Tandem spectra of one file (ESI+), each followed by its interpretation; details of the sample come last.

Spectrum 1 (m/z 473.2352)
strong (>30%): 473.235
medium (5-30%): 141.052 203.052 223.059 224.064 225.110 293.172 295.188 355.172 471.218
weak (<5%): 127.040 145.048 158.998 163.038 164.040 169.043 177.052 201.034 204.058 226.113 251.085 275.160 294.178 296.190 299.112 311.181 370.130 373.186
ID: Mass differences fit C6H12O6 to 293.172. Low-mass fragments fit 127.040 C6H7O3+. Formula: undetermined. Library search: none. RT 3.4 min.

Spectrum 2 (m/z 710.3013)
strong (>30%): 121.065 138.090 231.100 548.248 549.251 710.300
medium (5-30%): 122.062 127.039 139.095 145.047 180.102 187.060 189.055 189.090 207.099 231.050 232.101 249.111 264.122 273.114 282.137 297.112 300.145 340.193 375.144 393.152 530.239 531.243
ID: Mass differences fit C6H10O5 to 548.248, C6H12O6 to 530.239. Low-mass fragments fit 127.039 C6H7O3+, 121.065 C8H9O+. Formula: undetermined. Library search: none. RT 3.5 min.

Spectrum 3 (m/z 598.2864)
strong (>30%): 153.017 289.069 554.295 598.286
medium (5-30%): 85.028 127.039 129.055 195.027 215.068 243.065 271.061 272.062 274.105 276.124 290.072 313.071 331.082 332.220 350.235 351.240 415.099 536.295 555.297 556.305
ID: Mass differences fit CO2 to 554.295. Low-mass fragments fit 129.055 C6H9O3+, 85.028 C4H5O2+. Formula: undetermined. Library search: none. RT 3.3 min.

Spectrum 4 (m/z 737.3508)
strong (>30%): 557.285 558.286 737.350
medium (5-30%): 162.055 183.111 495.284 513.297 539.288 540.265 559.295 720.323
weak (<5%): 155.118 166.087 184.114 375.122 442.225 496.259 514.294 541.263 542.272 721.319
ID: Mass differences fit NH3 to 720.323, C6H12O6 to 557.285. Ranked ion formulas (unconfirmed): C36H53N2O14+ (93% of fragment height). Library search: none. RT 1.2 min.

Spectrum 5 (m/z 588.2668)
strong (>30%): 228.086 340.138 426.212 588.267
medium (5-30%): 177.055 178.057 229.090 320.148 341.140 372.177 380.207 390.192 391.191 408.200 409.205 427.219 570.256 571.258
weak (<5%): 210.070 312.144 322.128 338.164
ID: Mass differences fit H2O to 570.256, C6H10O5 to 426.212. Formula: undetermined. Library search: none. RT 0.8 min.

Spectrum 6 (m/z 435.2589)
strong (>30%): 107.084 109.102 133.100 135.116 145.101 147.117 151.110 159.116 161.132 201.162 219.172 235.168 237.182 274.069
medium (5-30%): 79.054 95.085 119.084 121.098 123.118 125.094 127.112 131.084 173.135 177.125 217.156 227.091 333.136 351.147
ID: Ion C21H39O9+, likely [M+H]+ of C21H38O9; structure open. RT 3.7 min.

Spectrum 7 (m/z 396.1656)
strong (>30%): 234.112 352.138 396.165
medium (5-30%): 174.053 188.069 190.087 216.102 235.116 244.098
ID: Ion C19H26NO8+, likely [M+H]+ of C19H25NO8; structure open. Confidence 0.88. RT 1.5 min.
Fragment ions: 188.069 C11H10NO2+ | 190.087 C11H12NO2+ | 216.102 C13H14NO2+ | 234.112 C13H16NO3+ | 244.098 C14H14NO3+ | 352.138 C17H22NO7+ (loss of C2H4O) | 396.165 C19H26NO8+ precursor

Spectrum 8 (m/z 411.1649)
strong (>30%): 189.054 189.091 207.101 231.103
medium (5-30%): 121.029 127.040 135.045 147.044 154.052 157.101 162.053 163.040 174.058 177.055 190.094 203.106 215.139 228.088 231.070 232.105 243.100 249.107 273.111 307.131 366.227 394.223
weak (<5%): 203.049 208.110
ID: Tentative composition C18H28NaO9+. A better scan would help confirm this. Confidence 0.52. RT 3.4 min.
Fragment ions: 121.029 C7H5O2+ | 135.045 C8H7O2+ | 147.044 C9H7O2+ | 157.101 C12H13+ | 177.055 C10H9O3+ | 189.054 C11H9O3+ | 189.091 C12H13O2+ | 203.106 C13H15O2+ | 207.101 C12H15O3+ | 215.139 C13H20NaO+ | 231.070 C6H15O9+ | 249.107 C12H18NaO4+ | 273.111 C16H17O4+

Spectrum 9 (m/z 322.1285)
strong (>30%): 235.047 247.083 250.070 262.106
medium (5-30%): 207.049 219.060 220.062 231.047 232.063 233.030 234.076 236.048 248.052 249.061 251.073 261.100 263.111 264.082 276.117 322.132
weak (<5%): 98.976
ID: Ion C16H20NO6+, likely [M+H]+ of C16H19NO6; structure open. Confidence 0.85. RT 3.2 min.
Fragment ions: 234.076 C12H12NO4+ (loss of C4H8O2) | 235.047 C11H9NO5+• | 247.083 C13H13NO4+• | 250.070 C12H12NO5+ (loss of C4H8O) | 261.100 C14H15NO4+• | 262.106 C14H16NO4+ (loss of C2H4O2)

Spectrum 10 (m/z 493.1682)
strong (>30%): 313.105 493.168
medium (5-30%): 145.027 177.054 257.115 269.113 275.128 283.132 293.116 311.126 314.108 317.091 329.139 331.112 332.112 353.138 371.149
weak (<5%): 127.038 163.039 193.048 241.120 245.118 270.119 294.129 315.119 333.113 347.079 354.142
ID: Ion C22H30NaO11+, likely [M+Na]+ of C22H30O11; structure open. A better scan would help confirm this. Confidence 0.88. RT 4.4 min.
Fragment ions: 127.038 C6H7O3+ | 145.027 C9H5O2+ | 163.039 C9H7O3+ | 177.054 C10H9O3+ | 193.048 C10H9O4+ | 241.120 C14H18NaO2+ | 245.118 C15H17O3+ | 257.115 C14H18NaO3+ | 269.113 C15H18NaO3+ | 275.128 C16H19O4+ | 283.132 C18H19O3+ | 313.105 C16H18NaO5+ | 315.119 C16H20NaO5+ | 329.139 C19H21O5+ | 353.138 C21H21O5+ | 371.149 C21H23O6+ | 493.168 C22H30NaO11+ precursor

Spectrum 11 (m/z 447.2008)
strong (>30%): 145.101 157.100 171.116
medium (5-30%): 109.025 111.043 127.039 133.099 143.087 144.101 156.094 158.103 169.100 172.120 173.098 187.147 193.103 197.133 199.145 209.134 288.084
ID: Tentative composition C24H31O8+. Confidence 0.51. RT 3.9 min.
Fragment ions: 111.043 C6H7O2+ | 127.039 C6H7O3+ | 145.101 C11H13+ | 157.100 C12H13+ | 169.100 C13H13+ | 171.116 C13H15+ | 187.147 C14H19+ | 197.133 C15H17+ | 288.084 C12H16O8+•

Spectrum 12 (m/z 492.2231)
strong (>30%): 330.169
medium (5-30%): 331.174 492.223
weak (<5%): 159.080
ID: Tentative composition C25H34NO9+. Confidence 0.63. RT 1.7 min.
Fragment ions: 159.080 C11H11O+ | 330.169 C19H24NO4+ | 492.223 C25H34NO9+ precursor

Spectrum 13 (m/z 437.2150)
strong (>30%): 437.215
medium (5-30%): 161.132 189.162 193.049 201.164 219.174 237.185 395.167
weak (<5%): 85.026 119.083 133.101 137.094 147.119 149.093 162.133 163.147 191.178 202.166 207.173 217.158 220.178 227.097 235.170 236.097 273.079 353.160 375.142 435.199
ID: Tentative composition C21H34NaO8+. Another ion of the same compound would help confirm this. Confidence 0.88. RT 3.8 min.
Fragment ions: 85.026 C2H6NaO2+ | 133.101 C10H13+ | 137.094 C7H14NaO+ | 149.093 C8H14NaO+ | 161.132 C12H17+ | 163.147 C12H19+ | 189.162 C14H21+ | 191.178 C14H23+ | 193.049 C10H9O4+ | 201.164 C15H21+ | 207.173 C14H23O+ | 217.158 C15H21O+ | 219.174 C15H23O+ | 235.170 C15H23O2+ | 237.185 C15H25O2+ | 353.160 C18H25O7+ (loss of C3H9NaO) | 395.167 C18H28NaO8+ (loss of C3H6) | 437.215 C21H34NaO8+ precursor

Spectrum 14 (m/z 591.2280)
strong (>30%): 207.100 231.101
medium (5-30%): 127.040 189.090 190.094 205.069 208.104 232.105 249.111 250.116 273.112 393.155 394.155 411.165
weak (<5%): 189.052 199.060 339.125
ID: Tentative composition C26H39O15+. Confidence 0.70. RT 3.3 min.
Fragment ions: 127.040 C6H7O3+ | 189.090 C12H13O2+ | 199.060 C9H11O5+ | 207.100 C12H15O3+ | 231.101 C14H15O3+ | 249.111 C14H17O4+ | 273.112 C16H17O4+ | 393.155 C20H25O8+ | 411.165 C20H27O9+

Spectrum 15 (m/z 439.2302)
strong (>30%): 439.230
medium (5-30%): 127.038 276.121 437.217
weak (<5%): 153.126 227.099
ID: Ion C21H36NaO8+, likely [M+Na]+ of C21H36O8; structure open. Another ion of the same compound would help confirm this. Confidence 0.85. RT 3.2 min.
Fragment ions: 127.038 C6H7O3+ | 153.126 C10H17O+ | 439.230 C21H36NaO8+ precursor

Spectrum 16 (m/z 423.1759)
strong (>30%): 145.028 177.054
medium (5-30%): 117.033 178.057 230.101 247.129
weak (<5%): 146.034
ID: Ion C20H27N2O8+, likely [M+H]+ of C20H26N2O8; structure open. Confidence 0.90. RT 3.1 min.
Structure candidates for C20H26N2O8 [M+H]+, most likely first: COc1cc(C=CC(=O)NC(CCC(=O)NC(C(=O)O)C(C)C)C(=O)O)ccc1O (in silico), p=14% | other, p=86%
Fragment ions: 117.033 C8H5O+ | 145.028 C9H5O2+ | 177.054 C10H9O3+ | 230.101 C10H16NO5+ | 247.129 C10H19N2O5+

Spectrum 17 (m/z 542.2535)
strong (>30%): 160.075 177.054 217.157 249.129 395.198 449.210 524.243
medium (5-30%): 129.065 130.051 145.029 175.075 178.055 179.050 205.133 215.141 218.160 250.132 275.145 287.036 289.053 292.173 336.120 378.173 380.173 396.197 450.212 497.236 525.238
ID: Ion C25H40N3O8S+, likely [M+H]+ of C25H39N3O8S; structure open. Class: Carboxylic acids and derivatives. Confidence 0.88. RT 3.8 min.
Fragment ions: 129.065 C5H9N2O2+ | 130.051 C5H8NO3+ | 145.029 C9H5O2+ | 160.075 C10H10NO+ | 175.075 C11H11O2+ | 177.054 C10H9O3+ | 179.050 C8H9N3S+• | 205.133 C12H17N2O+ | 217.157 C15H21O+ | 249.129 C15H21OS+ | 275.145 C17H23OS+ | 287.036 C15H11O4S+ | 378.173 C20H28NO4S+ | 380.173 C16H30NO7S+ | 396.197 C24H30NO2S+ | 449.210 C23H33N2O5S+ (loss of C2H7NO3) | 524.243 C25H38N3O7S+ (loss of H2O)

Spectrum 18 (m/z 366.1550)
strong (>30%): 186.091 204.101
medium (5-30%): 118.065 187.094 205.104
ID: Ion C18H24NO7+, likely [M+H]+ of C18H23NO7; structure open. Confidence 0.84. RT 2.1 min.
Structure candidates for C18H23NO7 [M+H]+, most likely first: O=C(CCCc1c[nH]c2ccccc12)OC1OC(CO)C(O)C(O)C1O, p=18% | OCC1OC(OCCNc2cc(O)cc3ccccc23)C(O)C(O)C1O (in silico), p=5% | other, p=77%
Fragment ions: 118.065 C8H8N+ | 186.091 C12H12NO+ | 204.101 C12H14NO2+

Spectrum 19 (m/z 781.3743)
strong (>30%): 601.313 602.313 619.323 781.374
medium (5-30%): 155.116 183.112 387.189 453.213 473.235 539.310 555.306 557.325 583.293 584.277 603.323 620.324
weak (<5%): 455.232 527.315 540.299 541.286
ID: Mass differences fit C6H10O5 to 619.323, C6H12O6 to 601.313. Formula: undetermined. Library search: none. RT 3.3 min.

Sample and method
Source given for the study: food metagenome
Instrument: maXis
Setting: solid material, frozen
Food category: food_source_plant
Material: Grapefruit_peel
Method: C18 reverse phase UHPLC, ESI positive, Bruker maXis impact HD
Extract: ethanol-water (19:1)
Project: GFOP - Food - Beverage - Data set 1
Repository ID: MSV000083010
